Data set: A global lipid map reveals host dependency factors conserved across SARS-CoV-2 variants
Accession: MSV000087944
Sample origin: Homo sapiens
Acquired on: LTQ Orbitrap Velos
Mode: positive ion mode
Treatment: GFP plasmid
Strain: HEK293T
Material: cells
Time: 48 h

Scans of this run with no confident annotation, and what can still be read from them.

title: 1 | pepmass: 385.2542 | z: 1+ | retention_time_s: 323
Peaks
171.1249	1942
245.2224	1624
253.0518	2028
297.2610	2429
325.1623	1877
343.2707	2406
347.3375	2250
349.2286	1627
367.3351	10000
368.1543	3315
Best ion formula, uncertain: C20H37N2O3S+. This scan alone may not settle the call. Much of the strong signal is not assigned to this ion.

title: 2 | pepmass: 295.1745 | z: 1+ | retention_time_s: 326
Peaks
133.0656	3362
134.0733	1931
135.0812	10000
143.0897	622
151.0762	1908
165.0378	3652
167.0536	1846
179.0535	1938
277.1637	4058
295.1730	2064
Best ion formula, uncertain: C17H27O2S+.
Annotated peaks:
  133.0656 = C9H9O+
  134.0733 = C9H10O+•
  135.0812 = C9H11O+
  143.0897 = C8H15S+
  151.0762 = C9H11O2+
  165.0378 = C9H9OS+
  167.0536 = C9H11OS+
  179.0535 = C10H11OS+
  277.1637 = C17H25OS+ (loss of H2O)
  295.1730 = C17H27O2S+ precursor

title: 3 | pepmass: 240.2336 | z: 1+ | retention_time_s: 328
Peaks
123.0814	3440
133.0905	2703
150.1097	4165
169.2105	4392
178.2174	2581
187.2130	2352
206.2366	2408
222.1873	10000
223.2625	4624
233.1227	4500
Best ion formula, uncertain: C15H30NO+. This scan alone may not settle the call. Much of the strong signal is not assigned to this ion.

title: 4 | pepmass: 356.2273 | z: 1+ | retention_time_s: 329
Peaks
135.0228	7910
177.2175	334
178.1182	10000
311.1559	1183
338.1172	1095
Best ion formula, uncertain: C19H34NO3S+. This scan alone may not settle the call. Much of the strong signal is not assigned to this ion.

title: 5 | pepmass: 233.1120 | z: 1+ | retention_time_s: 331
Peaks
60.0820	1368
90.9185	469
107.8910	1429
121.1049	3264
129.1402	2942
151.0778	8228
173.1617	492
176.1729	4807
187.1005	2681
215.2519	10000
Ion formula C13H17N2S+; adduct and structure open. This scan alone may not settle the call. Much of the strong signal is not assigned to this ion.

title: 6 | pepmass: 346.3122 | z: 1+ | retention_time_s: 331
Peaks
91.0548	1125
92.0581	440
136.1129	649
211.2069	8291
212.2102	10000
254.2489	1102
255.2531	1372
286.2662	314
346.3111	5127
C23H40NO+; most likely C23H40NO as [M]+. No structure assigned.

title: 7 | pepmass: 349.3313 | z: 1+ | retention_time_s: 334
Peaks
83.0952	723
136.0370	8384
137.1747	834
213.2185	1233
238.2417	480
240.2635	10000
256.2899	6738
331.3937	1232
Best ion formula, uncertain: C23H42NO+. What was isolated is the M+1 isotope of that ion.

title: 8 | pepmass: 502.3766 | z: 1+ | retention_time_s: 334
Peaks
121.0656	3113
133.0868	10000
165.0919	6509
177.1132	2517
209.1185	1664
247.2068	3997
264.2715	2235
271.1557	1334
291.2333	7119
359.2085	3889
Tentatively CCCCCCCCCc1ccc(OCCOCCOCCOCCOCCOCCO)cc1 or a related isomer (C27H48O7, [M+NH4]+). Likely class: Benzene and substituted derivatives.
Chance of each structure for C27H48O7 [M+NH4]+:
  CCCCCCCCCc1ccc(OCCOCCOCCOCCOCCOCCO)cc1: 37%
  CCCCCCC(C)(C)c1ccc(OCCOCCOCCOCCOCCOCCO)cc1: 29%
  CCC(C)CCC(CC)c1ccc(OCCOCCOCCOCCOCCOCCO)cc1: 4%
  not listed: 30%
Annotated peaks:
  121.0656 = C8H9O+
  165.0919 = C10H13O2+
  209.1185 = C12H17O3+
  247.2068 = C17H27O+
  271.1557 = C14H23O5+
  359.2085 = C18H31O7+

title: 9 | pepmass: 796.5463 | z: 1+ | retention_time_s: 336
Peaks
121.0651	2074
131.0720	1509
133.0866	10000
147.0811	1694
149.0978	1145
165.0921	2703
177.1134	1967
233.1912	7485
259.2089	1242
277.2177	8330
C40H78NO14+; most likely C40H74O14 as [M+NH4]+. No structure assigned.
Chance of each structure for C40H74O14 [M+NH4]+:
  Triton X-100.13, CC(C)(C)CC(C)(C)c1ccc(OCCOCCOCCOCCOCCOCCOCCOCCOCCOCCOCCOCCOCCO)cc1: 46%
  CCCCCCCCc1ccc(OCCOCCOCCOCCOCCOCCOCCOCCOCCOCCOCCOCCOCCO)cc1: 13%
  not listed: 41%
Annotated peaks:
  121.0651 = C8H9O+
  131.0720 = C6H11O3+
  133.0866 = C6H13O3+
  147.0811 = C10H11O+
  149.0978 = C10H13O+
  165.0921 = C10H13O2+
  177.1134 = C8H17O4+
  233.1912 = C16H25O+
  277.2177 = C18H29O2+

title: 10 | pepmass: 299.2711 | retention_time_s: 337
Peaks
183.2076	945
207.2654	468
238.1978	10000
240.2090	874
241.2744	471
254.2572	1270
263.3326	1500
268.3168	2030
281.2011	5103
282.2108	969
Best ion formula, uncertain: C17H35N2O2+. This scan alone may not settle the call. Much of the strong signal is not assigned to this ion.

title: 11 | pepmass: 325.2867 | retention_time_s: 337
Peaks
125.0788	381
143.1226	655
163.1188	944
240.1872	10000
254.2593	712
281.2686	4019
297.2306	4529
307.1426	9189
Best ion formula, uncertain: C19H37N2O2+. Much of the strong signal is not assigned to this ion.

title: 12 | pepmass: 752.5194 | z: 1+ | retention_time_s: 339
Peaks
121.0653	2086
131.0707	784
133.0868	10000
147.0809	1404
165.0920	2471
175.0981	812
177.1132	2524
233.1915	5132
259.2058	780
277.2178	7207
Tentatively CC(C)(C)CC(C)(C)c1ccc(OCCOCCOCCOCCOCCOCCOCCOCCOCCOCCOCCOCCO)cc1 or a related isomer (C38H70O13, [M+NH4]+).
Chance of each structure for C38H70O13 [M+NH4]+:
  CC(C)(C)CC(C)(C)c1ccc(OCCOCCOCCOCCOCCOCCOCCOCCOCCOCCOCCOCCO)cc1: 42%
  CCCCCCCCc1ccc(OCCOCCOCCOCCOCCOCCOCCOCCOCCOCCOCCOCCO)cc1: 17%
  not listed: 41%
Annotated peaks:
  121.0653 = C8H9O+
  131.0707 = C6H11O3+
  133.0868 = C6H13O3+
  147.0809 = C10H11O+
  165.0920 = C10H13O2+
  175.0981 = C8H15O4+
  177.1132 = C8H17O4+
  233.1915 = C16H25O+
  277.2178 = C18H29O2+

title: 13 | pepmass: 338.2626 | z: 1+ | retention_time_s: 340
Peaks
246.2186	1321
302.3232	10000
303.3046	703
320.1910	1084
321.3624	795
Best ion formula, uncertain: C21H37ClN+. This scan alone may not settle the call. Much of the strong signal is not assigned to this ion.

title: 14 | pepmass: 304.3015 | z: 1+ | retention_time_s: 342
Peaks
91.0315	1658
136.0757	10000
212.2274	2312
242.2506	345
Best ion formula, uncertain: C21H38N+. Much of the strong signal is not assigned to this ion.

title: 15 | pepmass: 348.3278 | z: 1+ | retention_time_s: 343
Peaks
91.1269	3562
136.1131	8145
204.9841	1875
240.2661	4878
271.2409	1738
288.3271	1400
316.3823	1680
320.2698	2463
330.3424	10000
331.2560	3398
Best ion formula, uncertain: C23H42NO+. This scan alone may not settle the call. Much of the strong signal is not assigned to this ion.

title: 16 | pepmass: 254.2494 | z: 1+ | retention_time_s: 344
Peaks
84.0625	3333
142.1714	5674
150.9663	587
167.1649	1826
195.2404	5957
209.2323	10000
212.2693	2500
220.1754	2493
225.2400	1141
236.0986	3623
Best ion formula, uncertain: C16H32NO+. This scan alone may not settle the call. Much of the strong signal is not assigned to this ion.

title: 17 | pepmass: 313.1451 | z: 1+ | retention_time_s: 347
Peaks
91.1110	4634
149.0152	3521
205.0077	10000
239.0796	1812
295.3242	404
Ion formula C19H21O4+; adduct and structure open. This scan alone may not settle the call. Much of the strong signal is not assigned to this ion.

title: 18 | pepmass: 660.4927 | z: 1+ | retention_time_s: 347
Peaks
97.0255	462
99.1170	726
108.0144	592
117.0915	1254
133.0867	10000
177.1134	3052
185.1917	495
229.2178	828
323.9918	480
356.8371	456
Tentatively CCCCCCCCCCOCCOCCOCCOCCOCCOCCOCCOCCOCCOCCOCCO or a related isomer (C32H66O12, [M+NH4]+). Likely class: Organooxygen compounds.
Chance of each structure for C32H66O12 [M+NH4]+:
  CCCCCCCCCCOCCOCCOCCOCCOCCOCCOCCOCCOCCOCCOCCO: 64%
  CC(C)CCCCCCCOCCOCCOCCOCCOCCOCCOCCOCCOCCOCCOCCO: 3%
  not listed: 33%
Annotated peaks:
  99.1170 = C7H15+
  117.0915 = C6H13O2+
  133.0867 = C6H13O3+
  177.1134 = C8H17O4+
  185.1917 = C12H25O+
  229.2178 = C14H29O2+

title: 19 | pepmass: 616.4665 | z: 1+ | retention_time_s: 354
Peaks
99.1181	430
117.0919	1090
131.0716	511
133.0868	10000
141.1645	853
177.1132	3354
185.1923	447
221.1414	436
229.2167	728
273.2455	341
Tentatively CCCCCCCCCCOCCOCCOCCOCCOCCOCCOCCOCCOCCOCCO or a related isomer (C30H62O11, [M+NH4]+). Likely class: Organooxygen compounds.
Chance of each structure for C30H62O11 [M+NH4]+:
  CCCCCCCCCCOCCOCCOCCOCCOCCOCCOCCOCCOCCOCCO: 58%
  not listed: 42%
Annotated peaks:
  99.1181 = C7H15+
  117.0919 = C6H13O2+
  131.0716 = C6H11O3+
  133.0868 = C6H13O3+
  141.1645 = C10H21+
  177.1132 = C8H17O4+
  229.2167 = C14H29O2+

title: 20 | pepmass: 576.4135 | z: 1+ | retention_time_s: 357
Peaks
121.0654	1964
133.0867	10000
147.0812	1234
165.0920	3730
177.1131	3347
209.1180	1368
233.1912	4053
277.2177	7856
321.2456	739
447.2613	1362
Tentatively Anapoe-X-114, CC(C)(C)CC(C)(C)c1ccc(OCCOCCOCCOCCOCCOCCOCCOCCO)cc1 (C30H54O9, [M+NH4]+).
Chance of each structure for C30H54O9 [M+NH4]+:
  Anapoe-X-114, CC(C)(C)CC(C)(C)c1ccc(OCCOCCOCCOCCOCCOCCOCCOCCO)cc1: 61%
  not listed: 39%
Annotated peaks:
  121.0654 = C8H9O+
  133.0867 = C6H13O3+
  147.0812 = C10H11O+
  165.0920 = C10H13O2+
  177.1131 = C8H17O4+
  209.1180 = C12H17O3+
  233.1912 = C16H25O+
  277.2177 = C18H29O2+
  447.2613 = C22H39O9+

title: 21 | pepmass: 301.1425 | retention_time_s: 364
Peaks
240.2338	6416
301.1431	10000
Best ion formula, uncertain: C16H22NaO4+.

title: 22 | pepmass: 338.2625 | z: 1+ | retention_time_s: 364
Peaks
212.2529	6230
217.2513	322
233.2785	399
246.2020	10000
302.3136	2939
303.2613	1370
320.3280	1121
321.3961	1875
Best ion formula, uncertain: C21H37ClN+. This scan alone may not settle the call. Much of the strong signal is not assigned to this ion.

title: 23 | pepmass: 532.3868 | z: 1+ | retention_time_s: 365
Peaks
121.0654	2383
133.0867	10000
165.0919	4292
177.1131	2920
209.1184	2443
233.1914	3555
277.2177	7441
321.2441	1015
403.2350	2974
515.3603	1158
Likely CC(C)(C)CC(C)(C)c1ccc(OCCOCCOCCOCCOCCOCCOCCO)cc1 (C28H50O8, [M+NH4]+).
Chance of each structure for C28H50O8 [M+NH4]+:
  CC(C)(C)CC(C)(C)c1ccc(OCCOCCOCCOCCOCCOCCOCCO)cc1: 74%
  not listed: 26%
Annotated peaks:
  121.0654 = C8H9O+
  165.0919 = C10H13O2+
  209.1184 = C12H17O3+
  233.1914 = C16H25O+ (piece *CCOc1ccc(C(C)(C)CC(C)(C)C)cc1)
  277.2177 = C18H29O2+ (piece *CCOCCOc1ccc(C(C)(C)CC(C)(C)C)cc1)
  403.2350 = C20H35O8+ (piece *c1ccc(OCCOCCOCCOCCOCCOCCOCCO)cc1)
  515.3603 = C28H51O8+ (loss of NH3)

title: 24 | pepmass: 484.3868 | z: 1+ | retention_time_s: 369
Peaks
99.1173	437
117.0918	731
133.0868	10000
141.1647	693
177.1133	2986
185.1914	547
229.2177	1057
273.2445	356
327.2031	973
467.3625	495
Tentatively CCCCCCCCCCOCCOCCOCCOCCOCCOCCOCCO or a related isomer (C24H50O8, [M+NH4]+).
Chance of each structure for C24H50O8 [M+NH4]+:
  CCCCCCCCCCOCCOCCOCCOCCOCCOCCOCCO: 56%
  CC(C)CCCCCCCOCCOCCOCCOCCOCCOCCOCCO: 4%
  not listed: 40%
Annotated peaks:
  99.1173 = C7H15+
  117.0918 = C6H13O2+
  133.0868 = C6H13O3+
  141.1647 = C10H21+
  177.1133 = C8H17O4+
  185.1914 = C12H25O+
  229.2177 = C14H29O2+
  327.2031 = C14H31O8+

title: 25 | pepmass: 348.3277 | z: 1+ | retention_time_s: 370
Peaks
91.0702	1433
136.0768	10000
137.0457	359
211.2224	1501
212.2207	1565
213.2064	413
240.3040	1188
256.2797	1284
Best ion formula, uncertain: C23H42NO+.
Annotated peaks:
  136.0768 = C8H10NO+

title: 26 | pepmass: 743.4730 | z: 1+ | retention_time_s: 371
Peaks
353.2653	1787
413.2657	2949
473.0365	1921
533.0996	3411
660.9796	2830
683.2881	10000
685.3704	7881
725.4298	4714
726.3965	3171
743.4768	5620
Best ion formula, uncertain: C38H67N2O12+. This ion alone may not settle the call. Much of the strong signal is not assigned to this ion.

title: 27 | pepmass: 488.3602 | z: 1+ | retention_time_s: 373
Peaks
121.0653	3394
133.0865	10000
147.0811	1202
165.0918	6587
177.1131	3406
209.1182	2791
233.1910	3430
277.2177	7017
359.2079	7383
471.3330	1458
Likely CC(C)(C)CC(C)(C)c1ccc(OCCOCCOCCOCCOCCOCCO)cc1 (C26H46O7, [M+NH4]+).
Chance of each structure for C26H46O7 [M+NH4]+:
  CC(C)(C)CC(C)(C)c1ccc(OCCOCCOCCOCCOCCOCCO)cc1: 73%
  not listed: 27%
Annotated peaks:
  121.0653 = C8H9O+
  147.0811 = C10H11O+
  165.0918 = C10H13O2+
  209.1182 = C12H17O3+
  233.1910 = C16H25O+ (piece *CCOc1ccc(C(C)(C)CC(C)(C)C)cc1)
  359.2079 = C18H31O7+ (piece *c1ccc(OCCOCCOCCOCCOCCOCCO)cc1)
  471.3330 = C26H47O7+ (loss of NH3)

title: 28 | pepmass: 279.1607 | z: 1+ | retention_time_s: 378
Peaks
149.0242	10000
C16H23O4+; most likely C16H22O4 as [M+H]+. No structure assigned.
Chance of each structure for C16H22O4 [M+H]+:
  Dibutyl phthalate, CCCCOC(=O)c1ccccc1C(=O)OCCCC: 30%
  Diisobutyl phthalate, CC(C)COC(=O)c1ccccc1C(=O)OCC(C)C: 7%
  Octyl hydrogen phthalate, CCCCCCCCOC(=O)c1ccccc1C(=O)O: 6%
  not listed: 57%
Annotated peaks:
  149.0242 = C8H5O3+

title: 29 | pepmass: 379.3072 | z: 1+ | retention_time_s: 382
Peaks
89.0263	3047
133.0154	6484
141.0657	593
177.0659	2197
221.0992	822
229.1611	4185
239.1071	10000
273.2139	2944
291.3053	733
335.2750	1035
Ion formula C20H43O6+; adduct and structure open. This scan alone may not settle the call. Much of the strong signal is not assigned to this ion.

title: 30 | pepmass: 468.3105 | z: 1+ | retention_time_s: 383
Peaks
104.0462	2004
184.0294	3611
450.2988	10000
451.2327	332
Ion formula C22H47NO7P+; adduct and structure open. This scan alone may not settle the call.
